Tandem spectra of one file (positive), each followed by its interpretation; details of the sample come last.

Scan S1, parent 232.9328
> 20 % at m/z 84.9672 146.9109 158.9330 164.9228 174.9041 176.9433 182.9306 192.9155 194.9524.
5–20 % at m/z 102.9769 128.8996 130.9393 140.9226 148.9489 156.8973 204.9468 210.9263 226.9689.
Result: Likely inorganic or metal-containing ion. Confidence 0.80. Observed at 749 s.

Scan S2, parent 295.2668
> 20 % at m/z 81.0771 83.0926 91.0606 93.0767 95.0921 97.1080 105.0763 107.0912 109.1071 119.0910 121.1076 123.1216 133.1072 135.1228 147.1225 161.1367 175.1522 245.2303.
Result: Ion formula probably C19H35O2+. Much of the strong signal is not assigned to this ion. Observed at 469 s.

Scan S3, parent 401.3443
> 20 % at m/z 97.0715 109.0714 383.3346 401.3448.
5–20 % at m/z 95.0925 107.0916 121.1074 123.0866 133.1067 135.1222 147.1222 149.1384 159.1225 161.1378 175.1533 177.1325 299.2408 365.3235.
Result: C27H45O2+; most likely C27H44O2 as [M+H]+. No structure assigned. Much of the strong signal is not assigned to this ion. Observed at 492 s.

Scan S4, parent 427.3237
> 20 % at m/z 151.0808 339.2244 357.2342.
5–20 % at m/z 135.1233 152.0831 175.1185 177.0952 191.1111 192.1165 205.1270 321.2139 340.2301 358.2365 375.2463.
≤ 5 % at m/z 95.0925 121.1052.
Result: C28H43O3+; most likely C28H42O3 as [M+H]+. No structure assigned. Much of the strong signal is not assigned to this ion. Observed at 434 s.

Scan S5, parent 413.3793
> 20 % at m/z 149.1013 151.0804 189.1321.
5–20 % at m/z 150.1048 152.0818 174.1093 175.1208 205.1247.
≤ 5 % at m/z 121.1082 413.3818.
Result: Ion formula probably C29H49O+. A better scan would help confirm this. Much of the strong signal is not assigned to this ion. Observed at 482 s.

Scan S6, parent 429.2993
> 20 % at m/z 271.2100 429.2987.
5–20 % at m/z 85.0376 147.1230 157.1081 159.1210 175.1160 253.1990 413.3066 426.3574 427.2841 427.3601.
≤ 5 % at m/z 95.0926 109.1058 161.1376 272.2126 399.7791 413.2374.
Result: Ion formula probably C25H42NaO4+. Observed at 423 s.

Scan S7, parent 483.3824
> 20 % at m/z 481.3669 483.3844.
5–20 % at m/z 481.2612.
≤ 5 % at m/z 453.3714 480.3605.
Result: Ion formula probably C30H52NaO3+. Observed at 491 s.

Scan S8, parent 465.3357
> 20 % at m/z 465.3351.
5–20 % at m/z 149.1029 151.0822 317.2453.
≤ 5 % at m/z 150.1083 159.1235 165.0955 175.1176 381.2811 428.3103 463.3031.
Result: Ion formula probably C29H46NaO3+. Another ion of the same compound would help confirm this. Observed at 441 s.

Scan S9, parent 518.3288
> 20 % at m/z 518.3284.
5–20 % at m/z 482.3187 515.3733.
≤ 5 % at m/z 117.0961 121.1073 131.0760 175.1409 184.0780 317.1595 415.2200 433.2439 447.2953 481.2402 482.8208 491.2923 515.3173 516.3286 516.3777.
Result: Ion formula probably C26H49NO7P+. A better scan would help confirm this. Observed at 425 s.

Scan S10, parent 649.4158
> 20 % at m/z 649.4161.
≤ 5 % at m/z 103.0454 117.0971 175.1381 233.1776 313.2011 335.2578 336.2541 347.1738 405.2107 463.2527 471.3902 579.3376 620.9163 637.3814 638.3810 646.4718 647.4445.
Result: Unknown. Observed at 466 s.

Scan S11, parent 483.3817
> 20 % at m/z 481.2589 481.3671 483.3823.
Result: Ion formula probably C30H52NaO3+. A better scan would help confirm this. Observed at 489 s.

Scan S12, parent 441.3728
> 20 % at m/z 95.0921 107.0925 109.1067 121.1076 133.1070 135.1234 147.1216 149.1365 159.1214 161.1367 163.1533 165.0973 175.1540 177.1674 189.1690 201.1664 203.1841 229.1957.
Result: Ion formula probably C30H49O2+. Much of the strong signal is not assigned to this ion. Observed at 456 s.

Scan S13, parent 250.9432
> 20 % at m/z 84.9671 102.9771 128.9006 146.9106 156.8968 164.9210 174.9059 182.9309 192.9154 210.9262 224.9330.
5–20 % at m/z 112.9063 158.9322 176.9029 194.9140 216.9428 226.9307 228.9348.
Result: Likely inorganic or metal-containing ion. Confidence 0.80. Observed at 745 s.

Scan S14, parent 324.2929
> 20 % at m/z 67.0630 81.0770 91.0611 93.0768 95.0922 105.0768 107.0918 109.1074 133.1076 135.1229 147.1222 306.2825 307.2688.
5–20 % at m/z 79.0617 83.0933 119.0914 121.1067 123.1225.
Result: Ion formula probably C20H38NO2+. A better scan would help confirm this. Much of the strong signal is not assigned to this ion. Observed at 436 s.

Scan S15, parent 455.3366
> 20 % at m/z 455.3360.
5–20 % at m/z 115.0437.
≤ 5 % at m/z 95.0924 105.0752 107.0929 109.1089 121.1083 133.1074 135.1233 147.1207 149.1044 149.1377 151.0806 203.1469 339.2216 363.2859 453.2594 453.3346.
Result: Ion formula probably C24H48NaO6+. A better scan would help confirm this. Observed at 439 s.

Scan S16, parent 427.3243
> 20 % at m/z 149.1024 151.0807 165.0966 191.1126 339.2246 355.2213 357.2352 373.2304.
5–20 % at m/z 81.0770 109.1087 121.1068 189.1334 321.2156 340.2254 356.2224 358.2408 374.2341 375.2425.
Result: Ion formula probably C28H43O3+. A better scan would help confirm this. Much of the strong signal is not assigned to this ion. Observed at 445 s.

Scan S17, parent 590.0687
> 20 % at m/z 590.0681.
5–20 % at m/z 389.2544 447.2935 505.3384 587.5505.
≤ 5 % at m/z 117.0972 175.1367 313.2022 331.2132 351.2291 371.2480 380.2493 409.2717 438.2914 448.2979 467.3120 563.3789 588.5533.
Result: Likely inorganic or metal-containing ion. A better scan would help confirm this. Confidence 0.78. Observed at 604 s.

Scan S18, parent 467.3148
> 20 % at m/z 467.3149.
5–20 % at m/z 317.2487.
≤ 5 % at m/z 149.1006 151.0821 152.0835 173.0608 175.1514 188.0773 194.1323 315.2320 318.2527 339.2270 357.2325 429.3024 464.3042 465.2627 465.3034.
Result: Ion formula probably C28H44NaO4+. A better scan would help confirm this. Observed at 433 s.

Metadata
Organism or sample type: Mus musculus
Instrument: impact
Study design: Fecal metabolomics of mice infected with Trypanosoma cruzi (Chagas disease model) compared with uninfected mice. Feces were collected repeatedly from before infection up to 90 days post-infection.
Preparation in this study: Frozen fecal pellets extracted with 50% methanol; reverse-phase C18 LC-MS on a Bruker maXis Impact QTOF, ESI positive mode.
Sample: material: feces; infection phase: post; health: Chagas disease (infected); extract: 50% methanol; time: day 90 post-infection; latitude and longitude as deposited: 32.84 N, 117.26 W; method: LC-MS C18 positive ESI, maXis Impact; treatment: Trypanosoma cruzi infection (CL+Luc)
Keywords: Chagas, fecal, Trypanosoma cruzi
MassIVE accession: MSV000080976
